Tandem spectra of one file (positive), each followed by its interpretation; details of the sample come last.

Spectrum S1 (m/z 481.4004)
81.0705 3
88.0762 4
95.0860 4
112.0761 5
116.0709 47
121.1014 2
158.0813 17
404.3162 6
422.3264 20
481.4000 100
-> Tentative composition C28H53N2O4+. tR 4.8 min.
Peak formulas, by exact mass: 481.4000: C28H53N2O4+ (precursor); 422.3264: C25H44NO4+ (C3H9N lost); 404.3162: C25H42NO3+ (C3H11NO lost); 158.0813: C7H12NO3+; 121.1014: C9H13+; 116.0709: C5H10NO2+; 112.0761: C6H10NO+; 95.0860: C7H11+; 88.0762: C4H10NO+; 81.0705: C6H9+

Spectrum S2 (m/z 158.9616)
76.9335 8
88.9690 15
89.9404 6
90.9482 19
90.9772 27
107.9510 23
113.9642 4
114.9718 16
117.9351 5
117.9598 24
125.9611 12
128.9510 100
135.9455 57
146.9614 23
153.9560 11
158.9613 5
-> Reads as inorganic or metal-containing ion. tR 4.9 min.

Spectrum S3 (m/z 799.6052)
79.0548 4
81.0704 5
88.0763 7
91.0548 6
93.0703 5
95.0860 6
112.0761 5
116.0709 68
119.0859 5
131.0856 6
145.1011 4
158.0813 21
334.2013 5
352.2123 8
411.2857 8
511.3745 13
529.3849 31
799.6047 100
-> No confident formula. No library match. tR 4.9 min.

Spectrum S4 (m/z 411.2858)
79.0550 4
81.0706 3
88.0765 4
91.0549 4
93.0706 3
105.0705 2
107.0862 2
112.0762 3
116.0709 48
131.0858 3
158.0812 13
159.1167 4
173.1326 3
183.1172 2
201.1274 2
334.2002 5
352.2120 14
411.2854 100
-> Neutral losses: C3H9N to 352.2120. Tentative formulas, best first: C22H39N2O5+, score 0.70. The first would be C22H38N2O5 as [M+H]+. Under C22H39N2O5+: peaks explained: 352.2120 C19H30NO5+, 201.1274 C14H17O+, 183.1172 C14H15+, 173.1326 C13H17+, 159.1167 C12H15+, 158.0812 C7H12NO3+, 131.0858 C10H11+, 116.0709 C5H10NO2+, 112.0762 C6H10NO+, 107.0862 C8H11+, 105.0705 C8H9+, 93.0706 C7H9+, 91.0549 C7H7+, 88.0765 C4H10NO+, 81.0706 C6H9+, 79.0550 C6H7+. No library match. tR 4.9 min.

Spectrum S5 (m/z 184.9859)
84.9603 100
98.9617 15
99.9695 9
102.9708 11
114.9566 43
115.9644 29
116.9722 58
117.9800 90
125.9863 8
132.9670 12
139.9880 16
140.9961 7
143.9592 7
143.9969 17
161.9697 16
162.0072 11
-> Reads as inorganic or metal-containing ion. tR 4.9 min.

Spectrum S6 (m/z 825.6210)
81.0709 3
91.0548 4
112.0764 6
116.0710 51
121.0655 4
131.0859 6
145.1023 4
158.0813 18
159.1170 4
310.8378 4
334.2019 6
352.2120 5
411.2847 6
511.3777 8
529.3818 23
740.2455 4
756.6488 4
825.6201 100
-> No confident formula. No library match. tR 5.0 min.

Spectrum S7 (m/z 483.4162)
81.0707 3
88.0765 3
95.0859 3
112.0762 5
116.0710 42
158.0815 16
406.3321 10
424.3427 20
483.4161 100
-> Tentative composition C28H55N2O4+. Likely class: Carboxylic acids and derivatives. tR 5.1 min.
Peak formulas, by exact mass: 483.4161: C28H55N2O4+ (precursor); 424.3427: C25H46NO4+ (C3H9N lost); 406.3321: C25H44NO3+ (C3H11NO lost); 158.0815: C7H12NO3+; 116.0710: C5H10NO2+; 112.0762: C6H10NO+; 95.0859: C7H11+; 88.0765: C4H10NO+; 81.0707: C6H9+

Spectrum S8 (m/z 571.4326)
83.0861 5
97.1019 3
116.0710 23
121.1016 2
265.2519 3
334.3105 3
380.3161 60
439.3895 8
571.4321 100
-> Tentative formulas, best first: C31H59N2O7+, score 0.29. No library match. tR 5.1 min.

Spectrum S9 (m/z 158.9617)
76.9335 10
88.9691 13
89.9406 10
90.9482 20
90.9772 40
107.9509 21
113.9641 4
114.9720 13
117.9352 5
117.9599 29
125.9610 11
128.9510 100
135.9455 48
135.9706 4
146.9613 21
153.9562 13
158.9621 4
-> Reads as inorganic or metal-containing ion. tR 5.5 min.

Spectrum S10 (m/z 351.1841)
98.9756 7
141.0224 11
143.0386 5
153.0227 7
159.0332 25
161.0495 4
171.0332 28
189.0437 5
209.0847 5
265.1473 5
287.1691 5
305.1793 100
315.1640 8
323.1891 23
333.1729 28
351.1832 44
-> Neutral losses: CO to 323.1891, CH2O2 to 305.1793. Tentative formulas, best first: C16H31O6S+, score 0.33. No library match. tR 5.6 min.

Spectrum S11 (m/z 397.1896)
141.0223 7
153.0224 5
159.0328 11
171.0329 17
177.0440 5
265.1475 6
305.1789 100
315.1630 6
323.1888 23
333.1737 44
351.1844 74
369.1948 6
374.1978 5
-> Neutral losses: CH2O2 to 351.1844, CH2O2 + H2O to 333.1737, C2H2O3 to 323.1888. No confident formula. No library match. tR 5.6 min.

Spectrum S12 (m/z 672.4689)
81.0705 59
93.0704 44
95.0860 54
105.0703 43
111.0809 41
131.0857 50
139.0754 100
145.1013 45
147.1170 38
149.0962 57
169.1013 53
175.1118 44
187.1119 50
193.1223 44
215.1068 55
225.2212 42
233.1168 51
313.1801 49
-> Tentative formulas, best first: C36H66NO10+, score 0.75. The first would be C36H62O10 as [M+NH4]+. Under C36H66NO10+: fragments: 313.1801 C20H25O3+, 225.2212 C15H29O+, 215.1068 C14H15O2+, 193.1223 C12H17O2+, 187.1119 C13H15O+, 175.1118 C12H15O+, 169.1013 C13H13+, 149.0962 C10H13O+, 147.1170 C11H15+, 145.1013 C11H13+, 139.0754 C8H11O2+, 131.0857 C10H11+, 111.0809 C7H11O+, 105.0703 C8H9+, 95.0860 C7H11+, 93.0704 C7H9+, 81.0705 C6H9+. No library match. tR 5.6 min.

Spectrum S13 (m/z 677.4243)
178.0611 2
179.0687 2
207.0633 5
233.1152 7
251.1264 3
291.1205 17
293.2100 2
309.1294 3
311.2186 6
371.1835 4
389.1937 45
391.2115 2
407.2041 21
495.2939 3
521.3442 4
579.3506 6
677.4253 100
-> Tentative formulas, best first: C36H62NaO10+, score 0.30. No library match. tR 5.7 min.

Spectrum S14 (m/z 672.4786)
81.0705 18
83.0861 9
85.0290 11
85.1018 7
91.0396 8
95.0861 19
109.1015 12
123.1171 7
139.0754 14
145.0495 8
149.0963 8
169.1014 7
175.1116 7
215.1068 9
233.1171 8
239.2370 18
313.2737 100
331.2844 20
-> No confident formula. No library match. tR 5.7 min.

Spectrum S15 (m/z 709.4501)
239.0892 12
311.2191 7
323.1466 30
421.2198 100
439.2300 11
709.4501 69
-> Tentative formulas, best first: C37H66NaO11+, score 0.38. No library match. tR 5.7 min.

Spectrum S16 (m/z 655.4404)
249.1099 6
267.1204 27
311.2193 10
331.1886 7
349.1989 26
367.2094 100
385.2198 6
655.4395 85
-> Tentative formulas, best first: C34H64NaO10+, score 0.08. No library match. tR 5.8 min.

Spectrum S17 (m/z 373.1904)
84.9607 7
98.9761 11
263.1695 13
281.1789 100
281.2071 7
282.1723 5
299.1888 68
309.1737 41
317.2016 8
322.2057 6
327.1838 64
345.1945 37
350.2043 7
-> Reads as calcium adduct ion (CaC17H33O6+). tR 5.8 min.

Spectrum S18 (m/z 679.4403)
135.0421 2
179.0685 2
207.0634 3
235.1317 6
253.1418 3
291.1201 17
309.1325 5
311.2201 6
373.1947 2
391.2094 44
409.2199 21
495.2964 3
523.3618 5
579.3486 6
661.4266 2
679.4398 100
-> C36H64NaO10+; most likely C36H64O10 as [M+Na]+. No structure assigned. tR 5.8 min.
Peak formulas, by exact mass: 679.4398: C36H64NaO10+ (precursor); 523.3618: C28H52NaO7+; 409.2199: C20H34NaO7+; 391.2094: C20H32NaO6+; 311.2201: C16H32NaO4+; 309.1325: C14H22NaO6+; 291.1201: C14H20NaO5+; 253.1418: C12H22NaO4+; 235.1317: C12H20NaO3+; 207.0634: C9H12NaO4+; 179.0685: C8H12NaO3+; 135.0421: C6H8NaO2+

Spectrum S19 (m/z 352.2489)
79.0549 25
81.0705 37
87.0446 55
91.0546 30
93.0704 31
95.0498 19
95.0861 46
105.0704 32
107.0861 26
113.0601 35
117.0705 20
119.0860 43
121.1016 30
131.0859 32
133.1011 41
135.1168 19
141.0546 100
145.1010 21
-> C20H34NO4+; most likely C20H30O4 as [M+NH4]+. No structure assigned. tR 5.8 min.
Peak formulas, by exact mass: 145.1010: C11H13+; 141.0546: C7H9O3+; 135.1168: C10H15+; 133.1011: C10H13+; 131.0859: C10H11+; 121.1016: C9H13+; 119.0860: C9H11+; 117.0705: C9H9+; 113.0601: C6H9O2+; 107.0861: C8H11+; 105.0704: C8H9+; 95.0861: C7H11+; 95.0498: C6H7O+; 93.0704: C7H9+; 91.0546: C7H7+; 87.0446: C4H7O2+; 81.0705: C6H9+; 79.0549: C6H7+

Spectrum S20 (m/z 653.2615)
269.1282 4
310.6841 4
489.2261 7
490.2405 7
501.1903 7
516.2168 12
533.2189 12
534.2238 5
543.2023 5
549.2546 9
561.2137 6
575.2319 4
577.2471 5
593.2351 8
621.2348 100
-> Tentative composition C36H37N4O8+. tR 5.9 min.
Peak formulas, by exact mass: 621.2348: C35H33N4O7+ (CH4O lost); 577.2471: C34H33N4O5+ (C2H4O3 lost); 575.2319: C34H31N4O5+ (C2H6O3 lost); 561.2137: C33H29N4O5+ (C3H8O3 lost); 490.2405: C33H32NO3+; 269.1282: C16H17N2O2+

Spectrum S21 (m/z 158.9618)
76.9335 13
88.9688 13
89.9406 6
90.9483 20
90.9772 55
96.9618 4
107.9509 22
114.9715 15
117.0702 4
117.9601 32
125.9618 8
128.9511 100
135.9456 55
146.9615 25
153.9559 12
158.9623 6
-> Reads as inorganic or metal-containing ion. tR 5.9 min.

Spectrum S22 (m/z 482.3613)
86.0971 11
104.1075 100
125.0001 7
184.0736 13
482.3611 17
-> Probably LPC O-16:0, C24H52NO6P, as [M+H]+. tR 5.9 min.
Peak formulas, by exact mass: 482.3611: C24H53NO6P+ (precursor); 184.0736: C5H15NO4P+; 125.0001: C2H6O4P+; 104.1075: C5H14NO+; 86.0971: C5H12N+

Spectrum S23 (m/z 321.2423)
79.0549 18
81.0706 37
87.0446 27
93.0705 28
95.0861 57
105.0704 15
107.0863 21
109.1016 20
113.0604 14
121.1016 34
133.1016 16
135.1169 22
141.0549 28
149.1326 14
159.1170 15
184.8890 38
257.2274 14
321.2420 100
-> C20H33O3+; most likely C20H32O3 as [M+H]+. No structure assigned. tR 6.1 min.
Peak formulas, by exact mass: 321.2420: C20H33O3+ (precursor); 257.2274: C19H29+ (CH2O2 + H2O lost); 159.1170: C12H15+; 149.1326: C11H17+; 141.0549: C7H9O3+; 135.1169: C10H15+; 133.1016: C10H13+; 121.1016: C9H13+; 113.0604: C6H9O2+; 109.1016: C8H13+; 107.0863: C8H11+; 105.0704: C8H9+; 95.0861: C7H11+; 93.0705: C7H9+; 87.0446: C4H7O2+; 81.0706: C6H9+; 79.0549: C6H7+

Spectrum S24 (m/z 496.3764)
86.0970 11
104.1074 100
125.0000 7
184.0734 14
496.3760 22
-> Probably LPC O-17:0, C25H54NO6P, as [M+H]+. tR 6.2 min.
Peak formulas, by exact mass: 496.3760: C25H55NO6P+ (precursor); 184.0734: C5H15NO4P+; 125.0000: C2H6O4P+; 104.1074: C5H14NO+; 86.0970: C5H12N+

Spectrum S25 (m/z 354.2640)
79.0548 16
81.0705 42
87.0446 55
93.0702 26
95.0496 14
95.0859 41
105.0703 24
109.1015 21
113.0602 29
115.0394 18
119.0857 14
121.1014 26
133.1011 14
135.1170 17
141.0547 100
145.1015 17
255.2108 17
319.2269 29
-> C20H36NO4+; most likely C20H32O4 as [M+NH4]+. No structure assigned. tR 6.3 min.
Peak formulas, by exact mass: 319.2269: C20H31O3+ (H2O + NH3 lost); 255.2108: C19H27+ (CH9NO4 lost); 145.1015: C11H13+; 141.0547: C7H9O3+; 135.1170: C10H15+; 133.1011: C10H13+; 121.1014: C9H13+; 119.0857: C9H11+; 115.0394: C5H7O3+; 113.0602: C6H9O2+; 109.1015: C8H13+; 105.0703: C8H9+; 95.0859: C7H11+; 95.0496: C6H7O+; 93.0702: C7H9+; 87.0446: C4H7O2+; 81.0705: C6H9+; 79.0548: C6H7+

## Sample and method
Source: Stachytarpheta cayennensis
Instrument: Q Exactive
Latitude and longitude as deposited: 21.65 N, 158.07 W
Material: plant
Method: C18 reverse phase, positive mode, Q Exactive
Extract: methanol-water (4:1)
Title: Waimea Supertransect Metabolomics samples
